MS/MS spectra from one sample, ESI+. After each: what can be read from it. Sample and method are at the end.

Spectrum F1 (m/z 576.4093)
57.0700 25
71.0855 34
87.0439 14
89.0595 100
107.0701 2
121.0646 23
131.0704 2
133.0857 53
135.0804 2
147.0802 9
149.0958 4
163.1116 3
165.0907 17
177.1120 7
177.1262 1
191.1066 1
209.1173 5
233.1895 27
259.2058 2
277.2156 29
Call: Tentatively Anapoe-X-114, CC(C)(C)CC(C)(C)c1ccc(OCCOCCOCCOCCOCCOCCOCCOCCO)cc1 (C30H54O9, [M+NH4]+). Confidence 0.52. Retention time: 10.9 min.
Chance of each structure for C30H54O9 [M+NH4]+: Anapoe-X-114, CC(C)(C)CC(C)(C)c1ccc(OCCOCCOCCOCCOCCOCCOCCOCCO)cc1, p=0.52; CCCCCCCCc1ccc(OCCOCCOCCOCCOCCOCCOCCOCCO)cc1, p=0.11; not listed, p=0.37
Assigned peaks: 277.2156 = C18H29O2+; 233.1895 = C16H25O+; 209.1173 = C12H17O3+; 177.1120 = C8H17O4+; 165.0907 = C10H13O2+; 149.0958 = C10H13O+; 147.0802 = C10H11O+; 133.0857 = C6H13O3+; 121.0646 = C8H9O+; 89.0595 = C4H9O2+; 87.0439 = C4H7O2+; 71.0855 = C5H11+; 57.0700 = C4H9+

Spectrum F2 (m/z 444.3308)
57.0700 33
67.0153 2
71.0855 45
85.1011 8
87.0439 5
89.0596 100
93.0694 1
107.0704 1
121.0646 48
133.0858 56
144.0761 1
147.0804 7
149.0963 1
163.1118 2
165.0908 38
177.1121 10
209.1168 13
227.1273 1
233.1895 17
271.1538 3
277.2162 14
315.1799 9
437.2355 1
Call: Likely CC(C)(C)CC(C)(C)c1ccc(OCCOCCOCCOCCOCCO)cc1 (C24H42O6, [M+NH4]+). Class: Benzene and substituted derivatives. Confidence 0.74. Retention time: 10.9 min.
Chance of each structure for C24H42O6 [M+NH4]+: CC(C)(C)CC(C)(C)c1ccc(OCCOCCOCCOCCOCCO)cc1, p=0.74; not listed, p=0.26
Assigned peaks: 315.1799 = C16H27O6+ from *c1ccc(OCCOCCOCCOCCOCCO)cc1; 233.1895 = C16H25O+ from *CCOc1ccc(C(C)(C)CC(C)(C)C)cc1; 209.1168 = C12H17O3+; 165.0908 = C10H13O2+; 147.0804 = C10H11O+; 121.0646 = C8H9O+; 87.0439 = C4H7O2+; 85.1011 = C6H13+; 71.0855 = C5H11+ from *CC(C)(C)C; 57.0700 = C4H9+ from *C(C)(C)C

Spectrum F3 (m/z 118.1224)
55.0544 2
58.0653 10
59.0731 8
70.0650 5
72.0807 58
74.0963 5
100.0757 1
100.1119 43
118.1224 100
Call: Tentatively N,N-Diethylethanolamine, CCN(CC)CCO or a related isomer (C6H15NO, [M+H]+). Confidence 0.69. Retention time: 10.8 min.
Chance of each structure for C6H15NO [M+H]+: N,N-Diethylethanolamine, CCN(CC)CCO, p=0.42; not listed, p=0.58
Assigned peaks: 118.1224 = precursor; 100.1119 = C6H14N+; 74.0963 = C4H12N+; 72.0807 = C4H10N+; 70.0650 = C4H8N+; 58.0653 = C3H8N+; 55.0544 = C4H7+

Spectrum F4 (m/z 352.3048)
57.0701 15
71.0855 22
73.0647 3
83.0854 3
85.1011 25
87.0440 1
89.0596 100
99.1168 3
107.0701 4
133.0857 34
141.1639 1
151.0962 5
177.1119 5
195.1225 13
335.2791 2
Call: Tentatively 2-[2-[2-(2-decoxyethoxy)ethoxy]ethoxy]ethanol, CCCCCCCCCCOCCOCCOCCOCCO or a related isomer (C18H38O5, [M+NH4]+). Confidence 0.58. Retention time: 10.8 min.
Chance of each structure for C18H38O5 [M+NH4]+: 2-[2-[2-(2-decoxyethoxy)ethoxy]ethoxy]ethanol, CCCCCCCCCCOCCOCCOCCOCCO, p=0.58; 2-[2-[2-[2-(8-methylnonoxy)ethoxy]ethoxy]ethoxy]ethanol, CC(C)CCCCCCCOCCOCCOCCOCCO, p=0.08; not listed, p=0.34
Assigned peaks: 195.1225 = C8H19O5+; 151.0962 = C6H15O4+; 107.0701 = C4H11O3+; 85.1011 = C6H13+; 71.0855 = C5H11+; 57.0701 = C4H9+

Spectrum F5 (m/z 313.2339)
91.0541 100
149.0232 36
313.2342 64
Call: Tentatively 2-[2-(2-decoxyethoxy)ethoxy]ethanol, CCCCCCCCCCOCCOCCOCCO or a related isomer (C16H34O4, [M+Na]+). This ion alone may not settle the call. Confidence 0.50. Retention time: 10.9 min.
Assigned peaks: 313.2342 = precursor; 91.0541 = C7H7+

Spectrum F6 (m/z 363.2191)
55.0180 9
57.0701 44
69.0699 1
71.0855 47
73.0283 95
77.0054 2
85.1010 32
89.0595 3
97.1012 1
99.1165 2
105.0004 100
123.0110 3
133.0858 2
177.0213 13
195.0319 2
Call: Tentative composition C18H35O5S+. Confidence 0.80. Retention time: 10.9 min.
Chance of each structure for C18H34O5S [M+H]+: CCCCCCCCCCCCOC(=O)CCS(=O)CCC(=O)O (in silico), p=0.17; not listed, p=0.83
Assigned peaks: 177.0213 = C6H9O4S+; 105.0004 = C3H5O2S+; 85.1010 = C6H13+; 73.0283 = C3H5O2+; 71.0855 = C5H11+; 57.0701 = C4H9+; 55.0180 = C3H3O+

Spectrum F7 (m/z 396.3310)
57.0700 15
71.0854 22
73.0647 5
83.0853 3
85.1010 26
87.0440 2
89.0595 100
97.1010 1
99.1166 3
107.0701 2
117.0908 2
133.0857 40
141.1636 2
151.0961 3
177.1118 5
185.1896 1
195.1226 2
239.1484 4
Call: Tentatively 2-[2-[2-[2-(2-decoxyethoxy)ethoxy]ethoxy]ethoxy]ethanol, CCCCCCCCCCOCCOCCOCCOCCOCCO or a related isomer (C20H42O6, [M+NH4]+). Confidence 0.52. Retention time: 10.8 min.
Chance of each structure for C20H42O6 [M+NH4]+: 2-[2-[2-[2-(2-decoxyethoxy)ethoxy]ethoxy]ethoxy]ethanol, CCCCCCCCCCOCCOCCOCCOCCOCCO, p=0.52; CCCCC(C)CCCCOCCOCCOCCOCCOCCO, p=0.06; CCCCCCC(C)CCOCCOCCOCCOCCOCCO, p=0.05; CC(C)CCCCCCCOCCOCCOCCOCCOCCO, p=0.04; CCCCCC(C)CCCOCCOCCOCCOCCOCCO, p=0.04; not listed, p=0.29
Assigned peaks: 177.1118 = C8H17O4+; 133.0857 = C6H13O3+; 89.0595 = C4H9O2+; 85.1010 = C6H13+; 73.0647 = C4H9O+; 71.0854 = C5H11+; 57.0700 = C4H9+

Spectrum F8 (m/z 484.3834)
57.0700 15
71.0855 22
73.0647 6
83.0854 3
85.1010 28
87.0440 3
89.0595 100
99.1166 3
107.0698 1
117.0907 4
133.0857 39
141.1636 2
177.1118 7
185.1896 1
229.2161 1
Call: Tentatively CCCCCCCCCCOCCOCCOCCOCCOCCOCCOCCO or a related isomer (C24H50O8, [M+NH4]+). Confidence 0.67. Retention time: 10.8 min.
Chance of each structure for C24H50O8 [M+NH4]+: CCCCCCCCCCOCCOCCOCCOCCOCCOCCOCCO, p=0.67; not listed, p=0.33
Assigned peaks: 177.1118 = C8H17O4+; 133.0857 = C6H13O3+; 89.0595 = C4H9O2+; 85.1010 = C6H13+; 73.0647 = C4H9O+; 71.0855 = C5H11+; 57.0700 = C4H9+

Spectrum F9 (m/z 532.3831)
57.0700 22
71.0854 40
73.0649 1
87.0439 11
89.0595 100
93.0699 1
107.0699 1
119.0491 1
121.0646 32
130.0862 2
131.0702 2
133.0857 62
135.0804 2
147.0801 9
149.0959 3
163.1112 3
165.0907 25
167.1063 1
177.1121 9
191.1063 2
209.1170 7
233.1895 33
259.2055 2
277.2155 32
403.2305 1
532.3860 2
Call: Likely CC(C)(C)CC(C)(C)c1ccc(OCCOCCOCCOCCOCCOCCOCCO)cc1 (C28H50O8, [M+NH4]+). Confidence 0.77. Retention time: 10.9 min.
Chance of each structure for C28H50O8 [M+NH4]+: CC(C)(C)CC(C)(C)c1ccc(OCCOCCOCCOCCOCCOCCOCCO)cc1, p=0.77; not listed, p=0.23
Assigned peaks: 532.3860 = precursor; 277.2155 = C18H29O2+ from *CCOCCOc1ccc(C(C)(C)CC(C)(C)C)cc1; 233.1895 = C16H25O+ from *CCOc1ccc(C(C)(C)CC(C)(C)C)cc1; 209.1170 = C12H17O3+; 165.0907 = C10H13O2+; 147.0801 = C10H11O+; 121.0646 = C8H9O+; 87.0439 = C4H7O2+; 71.0854 = C5H11+ from *CC(C)(C)C; 57.0700 = C4H9+ from *C(C)(C)C

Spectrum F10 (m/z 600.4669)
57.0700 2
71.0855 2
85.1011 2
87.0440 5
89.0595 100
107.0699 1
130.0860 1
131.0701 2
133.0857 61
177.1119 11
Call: Likely Polidocanol, CCCCCCCCCCCCOCCOCCOCCOCCOCCOCCOCCOCCOCCO or a close isomer (C30H62O10, [M+NH4]+). Confidence 0.86. Retention time: 11.0 min.
Chance of each structure for C30H62O10 [M+NH4]+: Polidocanol, CCCCCCCCCCCCOCCOCCOCCOCCOCCOCCOCCOCCOCCO, p=0.86; not listed, p=0.14
Assigned peaks: 177.1119 = C8H17O4+; 133.0857 = C6H13O3+; 89.0595 = C4H9O2+; 87.0440 = C4H7O2+

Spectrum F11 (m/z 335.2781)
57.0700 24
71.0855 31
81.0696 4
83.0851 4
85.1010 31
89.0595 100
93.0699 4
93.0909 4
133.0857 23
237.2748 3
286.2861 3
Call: Tentatively 2-[2-[2-(2-decoxyethoxy)ethoxy]ethoxy]ethanol, CCCCCCCCCCOCCOCCOCCOCCO or a related isomer (C18H38O5, [M+H]+). Class: Organooxygen compounds. Confidence 0.68. Retention time: 10.9 min.
Chance of each structure for C18H38O5 [M+H]+: 2-[2-[2-(2-decoxyethoxy)ethoxy]ethoxy]ethanol, CCCCCCCCCCOCCOCCOCCOCCO, p=0.68; not listed, p=0.32
Assigned peaks: 93.0699 = C7H9+; 85.1010 = C6H13+; 71.0855 = C5H11+; 57.0700 = C4H9+

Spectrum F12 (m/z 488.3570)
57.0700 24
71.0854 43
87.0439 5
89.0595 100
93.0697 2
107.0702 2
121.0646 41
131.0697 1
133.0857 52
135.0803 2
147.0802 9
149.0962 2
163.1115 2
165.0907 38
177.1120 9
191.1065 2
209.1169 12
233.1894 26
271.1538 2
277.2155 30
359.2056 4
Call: Likely CC(C)(C)CC(C)(C)c1ccc(OCCOCCOCCOCCOCCOCCO)cc1 (C26H46O7, [M+NH4]+). Confidence 0.76. Retention time: 10.9 min.
Chance of each structure for C26H46O7 [M+NH4]+: CC(C)(C)CC(C)(C)c1ccc(OCCOCCOCCOCCOCCOCCO)cc1, p=0.76; not listed, p=0.24
Assigned peaks: 359.2056 = C18H31O7+ from *c1ccc(OCCOCCOCCOCCOCCOCCO)cc1; 233.1894 = C16H25O+ from *CCOc1ccc(C(C)(C)CC(C)(C)C)cc1; 209.1169 = C12H17O3+; 165.0907 = C10H13O2+; 147.0802 = C10H11O+; 121.0646 = C8H9O+; 87.0439 = C4H7O2+; 71.0854 = C5H11+ from *CC(C)(C)C; 57.0700 = C4H9+ from *C(C)(C)C

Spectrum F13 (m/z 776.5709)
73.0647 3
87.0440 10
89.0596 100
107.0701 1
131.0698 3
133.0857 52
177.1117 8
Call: Tentative composition C38H82NO14+. Confidence 0.50. Retention time: 11.0 min.
Chance of each structure for C38H78O14 [M+NH4]+: CCCCCCCCCCCCOCCOCCOCCOCCOCCOCCOCCOCCOCCOCCOCCOCCOCCO, p=0.42; not listed, p=0.58
Assigned peaks: 177.1117 = C8H17O4+; 133.0857 = C6H13O3+; 89.0596 = C4H9O2+; 87.0440 = C4H7O2+

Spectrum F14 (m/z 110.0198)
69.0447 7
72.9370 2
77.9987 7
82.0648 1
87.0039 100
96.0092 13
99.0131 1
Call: Reads as magnesium adduct ion (MgC2H4N3O+). This scan alone may not settle the call. Confidence 0.90. Retention time: 10.9 min.

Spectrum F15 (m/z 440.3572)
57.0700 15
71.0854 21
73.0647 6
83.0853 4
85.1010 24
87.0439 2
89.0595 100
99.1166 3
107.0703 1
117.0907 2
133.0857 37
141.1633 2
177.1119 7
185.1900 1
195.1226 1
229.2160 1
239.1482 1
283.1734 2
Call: Tentatively CCCCCCCCCCOCCOCCOCCOCCOCCOCCO or a related isomer (C22H46O7, [M+NH4]+). Class: Organooxygen compounds. Confidence 0.64. Retention time: 10.8 min.
Chance of each structure for C22H46O7 [M+NH4]+: CCCCCCCCCCOCCOCCOCCOCCOCCOCCO, p=0.64; CC(C)CCCCCCCOCCOCCOCCOCCOCCOCCO, p=0.06; not listed, p=0.30
Assigned peaks: 177.1119 = C8H17O4+; 133.0857 = C6H13O3+; 89.0595 = C4H9O2+; 85.1010 = C6H13+; 73.0647 = C4H9O+; 71.0854 = C5H11+; 57.0700 = C4H9+

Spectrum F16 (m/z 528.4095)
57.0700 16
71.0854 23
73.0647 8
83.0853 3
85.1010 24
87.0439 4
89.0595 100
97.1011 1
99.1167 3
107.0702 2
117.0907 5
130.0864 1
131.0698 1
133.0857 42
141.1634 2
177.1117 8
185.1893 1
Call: Likely CCCCCCCCCCOCCOCCOCCOCCOCCOCCOCCOCCO or a close isomer (C26H54O9, [M+NH4]+). Class: Organooxygen compounds. Confidence 0.71. Retention time: 10.8 min.
Chance of each structure for C26H54O9 [M+NH4]+: CCCCCCCCCCOCCOCCOCCOCCOCCOCCOCCOCCO, p=0.71; not listed, p=0.29
Assigned peaks: 177.1117 = C8H17O4+; 133.0857 = C6H13O3+; 117.0907 = C6H13O2+; 89.0595 = C4H9O2+; 87.0439 = C4H7O2+; 85.1010 = C6H13+; 73.0647 = C4H9O+; 71.0854 = C5H11+; 57.0700 = C4H9+

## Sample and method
Organism: Nicotiana benthamiana
Instrument: Q Exactive
Preparation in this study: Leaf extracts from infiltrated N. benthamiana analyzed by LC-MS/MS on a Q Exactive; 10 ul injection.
Treatment: cinnamic acid-d6 injection
Genotype: expressing PmSPS1 and PmSPS2
Material: leaf
Study: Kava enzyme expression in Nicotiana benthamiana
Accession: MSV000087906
